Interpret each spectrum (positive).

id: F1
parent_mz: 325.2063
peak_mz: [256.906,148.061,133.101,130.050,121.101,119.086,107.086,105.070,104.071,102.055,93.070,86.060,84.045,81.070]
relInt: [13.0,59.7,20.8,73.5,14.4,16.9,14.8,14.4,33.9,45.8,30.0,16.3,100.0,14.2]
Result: Unknown. Retention time: 3.9 min.

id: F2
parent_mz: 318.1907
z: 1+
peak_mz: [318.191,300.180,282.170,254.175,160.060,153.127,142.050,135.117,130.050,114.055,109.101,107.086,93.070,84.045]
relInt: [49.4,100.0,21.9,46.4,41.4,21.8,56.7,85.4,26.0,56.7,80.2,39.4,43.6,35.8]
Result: Likely formula C15H27NO6 ([M+H]+, ion C15H28NO6+). Retention time: 3.1 min.

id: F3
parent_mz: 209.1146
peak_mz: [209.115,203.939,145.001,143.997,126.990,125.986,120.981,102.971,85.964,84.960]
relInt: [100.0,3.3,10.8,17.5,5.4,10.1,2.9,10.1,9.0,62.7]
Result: Ion formula probably C10H18NaO3+. This spectrum alone may not be enough to confirm it. Much of the strong signal is not assigned to this ion. Retention time: 3.2 min.

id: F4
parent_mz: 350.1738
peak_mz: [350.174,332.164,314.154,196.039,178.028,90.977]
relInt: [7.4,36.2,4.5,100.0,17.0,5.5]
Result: Losses from the precursor: H2O to 332.164. Retention time: 3.4 min.

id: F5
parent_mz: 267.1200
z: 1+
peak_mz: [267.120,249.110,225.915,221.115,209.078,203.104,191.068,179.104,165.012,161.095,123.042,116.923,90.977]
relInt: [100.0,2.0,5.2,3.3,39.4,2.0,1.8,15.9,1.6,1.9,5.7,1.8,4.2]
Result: Likely formula C12H20O5 ([M+Na]+, ion C12H20NaO5+). Retention time: 3.7 min.

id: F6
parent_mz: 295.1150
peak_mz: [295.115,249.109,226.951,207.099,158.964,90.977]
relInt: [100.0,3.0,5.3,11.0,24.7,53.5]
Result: Composition C13H20NaO6+; not identified further. This scan alone may not settle the call. Retention time: 3.9 min.

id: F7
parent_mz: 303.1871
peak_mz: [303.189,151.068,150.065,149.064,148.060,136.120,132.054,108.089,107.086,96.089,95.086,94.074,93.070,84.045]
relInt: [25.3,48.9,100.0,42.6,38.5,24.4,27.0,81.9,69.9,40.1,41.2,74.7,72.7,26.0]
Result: Not annotated. Retention time: 3.6 min.

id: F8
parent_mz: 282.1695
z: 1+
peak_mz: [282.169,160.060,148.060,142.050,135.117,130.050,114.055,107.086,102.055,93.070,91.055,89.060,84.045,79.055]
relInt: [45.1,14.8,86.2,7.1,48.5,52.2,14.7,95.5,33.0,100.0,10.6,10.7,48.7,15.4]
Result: Likely formula C15H23NO4 ([M+H]+, ion C15H24NO4+). Retention time: 3.5 min.
Ranked candidates for C15H23NO4 [M+H]+: CC1=C(CNC(CCC(=O)O)C(=O)O)C(C)(C)CC=C1 19%; something else 81%

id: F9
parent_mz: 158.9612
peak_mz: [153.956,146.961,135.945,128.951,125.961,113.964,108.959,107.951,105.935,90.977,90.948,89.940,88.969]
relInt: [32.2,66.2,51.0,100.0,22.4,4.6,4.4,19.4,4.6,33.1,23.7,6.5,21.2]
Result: Reads as inorganic or metal-containing ion. Retention time: 3.2 min.

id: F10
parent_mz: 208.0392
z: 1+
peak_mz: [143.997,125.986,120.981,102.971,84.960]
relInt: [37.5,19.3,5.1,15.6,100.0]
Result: Likely calcium adduct ion: CaC7H10N3O2+. Retention time: 2.8 min.

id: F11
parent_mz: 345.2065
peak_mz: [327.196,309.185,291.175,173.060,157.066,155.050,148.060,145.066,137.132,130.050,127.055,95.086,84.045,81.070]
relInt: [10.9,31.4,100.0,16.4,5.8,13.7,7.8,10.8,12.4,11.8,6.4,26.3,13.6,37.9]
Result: Ion formula probably C21H29O4+. Retention time: 3.4 min.
Ranked candidates for C21H28O4 [M+H]+: Formebolone, CC12C=C(C=O)C(=O)C=C1CCC1C2C(O)CC2(C)C1CCC2(C)O 34%; something else 66%

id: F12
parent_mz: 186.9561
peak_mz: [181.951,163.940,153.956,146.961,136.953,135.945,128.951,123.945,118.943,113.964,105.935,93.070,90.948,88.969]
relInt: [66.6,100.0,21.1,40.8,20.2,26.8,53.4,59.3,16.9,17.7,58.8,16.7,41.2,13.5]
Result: Reads as inorganic or metal-containing ion. Retention time: 2.6 min.

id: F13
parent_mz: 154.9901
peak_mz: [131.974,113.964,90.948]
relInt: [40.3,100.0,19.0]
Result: Reads as inorganic or metal-containing ion. Retention time: 2.5 min.

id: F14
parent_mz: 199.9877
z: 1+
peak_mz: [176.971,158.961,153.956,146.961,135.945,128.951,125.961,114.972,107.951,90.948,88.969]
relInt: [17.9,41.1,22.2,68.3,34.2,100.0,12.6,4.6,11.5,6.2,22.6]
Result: Reads as inorganic or metal-containing ion. Retention time: 3.2 min.

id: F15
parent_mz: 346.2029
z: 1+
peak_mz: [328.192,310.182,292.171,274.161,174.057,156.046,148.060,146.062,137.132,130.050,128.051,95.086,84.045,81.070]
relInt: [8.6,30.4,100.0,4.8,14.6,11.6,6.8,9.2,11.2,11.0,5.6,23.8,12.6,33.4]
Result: Ion formula probably C20H28NO4+. Retention time: 3.4 min.

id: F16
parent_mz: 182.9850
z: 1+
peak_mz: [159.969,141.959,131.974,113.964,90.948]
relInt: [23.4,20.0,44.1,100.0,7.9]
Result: Reads as inorganic or metal-containing ion. Retention time: 3.1 min.

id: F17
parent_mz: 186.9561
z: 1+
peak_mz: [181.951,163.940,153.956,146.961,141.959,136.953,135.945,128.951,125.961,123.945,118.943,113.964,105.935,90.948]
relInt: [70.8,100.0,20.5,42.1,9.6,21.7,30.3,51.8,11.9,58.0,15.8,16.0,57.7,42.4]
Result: Reads as inorganic or metal-containing ion. Retention time: 3.4 min.

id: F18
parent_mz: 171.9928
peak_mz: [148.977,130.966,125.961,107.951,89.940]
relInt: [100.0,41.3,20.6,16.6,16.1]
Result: Reads as inorganic or metal-containing ion. Retention time: 3.3 min.

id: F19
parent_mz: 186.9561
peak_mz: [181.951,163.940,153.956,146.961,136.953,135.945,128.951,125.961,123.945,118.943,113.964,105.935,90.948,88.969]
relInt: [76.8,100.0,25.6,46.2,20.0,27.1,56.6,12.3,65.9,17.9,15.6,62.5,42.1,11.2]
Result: Reads as inorganic or metal-containing ion. Retention time: 3.9 min.

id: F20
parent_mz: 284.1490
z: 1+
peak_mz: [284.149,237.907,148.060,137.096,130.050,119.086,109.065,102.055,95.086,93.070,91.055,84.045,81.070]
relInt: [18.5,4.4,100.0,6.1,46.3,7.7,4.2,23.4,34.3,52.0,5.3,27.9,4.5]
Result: Likely formula C14H21NO5 ([M+H]+, ion C14H22NO5+). Likely class: Carboxylic acids and derivatives. Retention time: 2.5 min.

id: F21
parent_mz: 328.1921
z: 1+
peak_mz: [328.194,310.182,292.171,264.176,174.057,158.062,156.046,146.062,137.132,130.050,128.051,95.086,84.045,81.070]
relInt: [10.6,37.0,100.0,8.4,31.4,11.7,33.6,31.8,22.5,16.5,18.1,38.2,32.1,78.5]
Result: Losses from the precursor: H2O to 310.182, 2 H2O to 292.171. Retention time: 3.4 min.

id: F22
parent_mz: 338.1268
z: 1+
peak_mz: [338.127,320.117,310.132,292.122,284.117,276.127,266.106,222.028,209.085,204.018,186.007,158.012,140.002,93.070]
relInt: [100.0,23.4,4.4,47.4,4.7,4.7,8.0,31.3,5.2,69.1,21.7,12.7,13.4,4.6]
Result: Reads as metal adduct ion. Retention time: 3.5 min.

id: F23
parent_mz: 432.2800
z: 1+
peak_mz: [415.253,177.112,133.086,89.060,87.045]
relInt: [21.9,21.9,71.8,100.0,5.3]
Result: Likely Nonaethylene glycol, OCCOCCOCCOCCOCCOCCOCCOCCOCCO (C18H38O10, [M+NH4]+). Likely class: Organooxygen compounds. Retention time: 3.8 min.
Ranked candidates for C18H38O10 [M+NH4]+: Nonaethylene glycol, OCCOCCOCCOCCOCCOCCOCCOCCOCCO 88%; something else 12%

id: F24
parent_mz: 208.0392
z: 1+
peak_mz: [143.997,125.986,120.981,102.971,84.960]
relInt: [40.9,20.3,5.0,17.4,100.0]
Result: Likely calcium adduct ion: CaC7H10N3O2+. Retention time: 3.3 min.

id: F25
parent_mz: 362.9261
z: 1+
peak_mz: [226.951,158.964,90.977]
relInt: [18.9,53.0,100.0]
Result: Likely salt cluster ion: C5H5O10Na6+. Retention time: 3.9 min.

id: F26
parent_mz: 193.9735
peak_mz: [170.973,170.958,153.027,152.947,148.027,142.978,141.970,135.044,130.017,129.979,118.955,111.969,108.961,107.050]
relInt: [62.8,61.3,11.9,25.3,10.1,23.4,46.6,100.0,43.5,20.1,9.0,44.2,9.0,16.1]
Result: Reads as inorganic or metal-containing ion. Retention time: 3.2 min.

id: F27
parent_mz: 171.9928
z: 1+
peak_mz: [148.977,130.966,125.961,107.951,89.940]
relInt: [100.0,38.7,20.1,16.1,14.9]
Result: Reads as inorganic or metal-containing ion. Retention time: 2.6 min.

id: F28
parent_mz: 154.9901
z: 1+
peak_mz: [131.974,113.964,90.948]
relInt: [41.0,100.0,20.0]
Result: Reads as inorganic or metal-containing ion. Retention time: 3.1 min.

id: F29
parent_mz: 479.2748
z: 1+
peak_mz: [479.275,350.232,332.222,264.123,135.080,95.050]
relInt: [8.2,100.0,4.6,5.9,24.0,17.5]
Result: Ion formula probably C25H39N2O7+. Retention time: 3.8 min.

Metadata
MS platform: Q Exactive
Material: standard 7-hydroxy-L-NGG
Method: Q Exactive, positive mode, top5 DDA
Run type: standard
Data set: Pseudonitzschia Cell Extracts 191228
Keywords: Pseudo-Nitzschia, Metabolomics, GNPS
